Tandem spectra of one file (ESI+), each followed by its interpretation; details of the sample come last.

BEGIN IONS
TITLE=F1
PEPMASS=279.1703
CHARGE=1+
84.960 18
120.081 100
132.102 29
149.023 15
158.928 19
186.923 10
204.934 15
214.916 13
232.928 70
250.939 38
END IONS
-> Tentatively Phenylalanylisoleucine, CCC(C)C(NC(=O)C(N)Cc1ccccc1)C(=O)O or a related isomer (C15H22N2O3, [M+H]+). Some main peaks are unassigned, so the spectrum may be mixed. Elutes at 7.7 min.

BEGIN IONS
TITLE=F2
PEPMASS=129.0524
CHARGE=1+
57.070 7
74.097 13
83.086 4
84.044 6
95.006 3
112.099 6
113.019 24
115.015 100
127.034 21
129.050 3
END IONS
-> Likely magnesium adduct ion: MgC6H10Na+. (p = 0.62). Elutes at 7.7 min.

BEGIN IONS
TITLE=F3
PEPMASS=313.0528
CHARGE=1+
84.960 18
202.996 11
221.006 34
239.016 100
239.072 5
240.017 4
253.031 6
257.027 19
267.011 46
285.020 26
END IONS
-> Neutral losses: C2H4 to 285.020, C2H6O to 267.011. Elutes at 7.7 min.

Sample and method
Organism: Mus musculus
MS platform: Q Exactive HF
Material: pancreatic islets
Study: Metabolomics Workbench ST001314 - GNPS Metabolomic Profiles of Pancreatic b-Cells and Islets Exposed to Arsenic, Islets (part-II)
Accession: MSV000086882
